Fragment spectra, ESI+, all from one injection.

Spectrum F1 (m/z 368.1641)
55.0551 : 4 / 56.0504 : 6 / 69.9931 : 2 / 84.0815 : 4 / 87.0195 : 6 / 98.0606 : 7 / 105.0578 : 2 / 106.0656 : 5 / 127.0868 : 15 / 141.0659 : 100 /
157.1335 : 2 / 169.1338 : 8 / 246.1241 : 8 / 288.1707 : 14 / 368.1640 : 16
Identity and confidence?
Formula candidates: C17H26N3O4S+ 0.80. Top candidate: [M+H]+ of C17H25N3O4S. If C17H26N3O4S+: fragments: 288.1707 C16H22N3O2+, 246.1241 C13H16N3O2+, 169.1338 C9H17N2O+, 141.0659 C6H9N2O2+, 127.0868 C6H11N2O+, 106.0656 C7H8N+, 98.0606 C5H8NO+, 87.0195 C2H3N2O2+, 84.0815 C5H10N+, 56.0504 C3H6N+, 55.0551 C4H7+. CE 27.5.

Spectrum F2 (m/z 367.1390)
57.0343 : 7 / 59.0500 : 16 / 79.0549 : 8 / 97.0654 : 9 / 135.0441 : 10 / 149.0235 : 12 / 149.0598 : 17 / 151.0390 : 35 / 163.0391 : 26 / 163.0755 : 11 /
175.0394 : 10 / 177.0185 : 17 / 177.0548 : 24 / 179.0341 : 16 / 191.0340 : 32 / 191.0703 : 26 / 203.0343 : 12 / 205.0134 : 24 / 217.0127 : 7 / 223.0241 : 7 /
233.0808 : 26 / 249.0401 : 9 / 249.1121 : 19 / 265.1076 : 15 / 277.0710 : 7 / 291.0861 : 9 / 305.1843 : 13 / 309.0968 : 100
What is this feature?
Likely formula C18H22O8 ([M+H]+, ion C18H23O8+). CE 27.5.
Peaks:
57.0343: C3H5O+
59.0500: C3H7O+
79.0549: C6H7+
97.0654: C6H9O+
135.0441: C8H7O2+
149.0235: C8H5O3+
149.0598: C9H9O2+
151.0390: C8H7O3+
163.0391: C9H7O3+
163.0755: C10H11O2+
175.0394: C10H7O3+
177.0185: C9H5O4+
177.0548: C10H9O3+
179.0341: C9H7O4+
191.0340: C10H7O4+
191.0703: C11H11O3+
203.0343: C11H7O4+
223.0241: C10H7O6+
233.0808: C13H13O4+
249.0401: C12H9O6+
249.1121: C14H17O4+
265.1076: C14H17O5+
277.0710: C14H13O6+
291.0861: C15H15O6+
309.0968: C15H17O7+

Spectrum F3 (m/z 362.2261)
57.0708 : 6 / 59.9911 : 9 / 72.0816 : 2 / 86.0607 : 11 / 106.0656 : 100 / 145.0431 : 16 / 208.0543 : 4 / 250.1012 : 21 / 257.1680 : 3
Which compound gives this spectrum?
Likely formula C20H31N3OS ([M+H]+, ion C20H32N3OS+). Class: Azolidines. CE 27.5.
Peaks:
57.0708: C4H9+
59.9911: CH2NS+
86.0607: C4H8NO+
106.0656: C7H8N+
145.0431: C5H9N2OS+
208.0543: C9H10N3OS+
250.1012: C12H16N3OS+
Candidates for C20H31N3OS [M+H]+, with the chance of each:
CC(C)N1C(=O)N(c2ccccc2)CSC1=NC(C)(C)CC(C)(C)C (in silico) (16%)
other (84%)

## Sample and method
Study organism: Adiantum capillus-veneris
Acquired on: Q Exactive
Study: Reference metabolome of Adiantum capillus-veneris, several tissues, redundant spectra removed
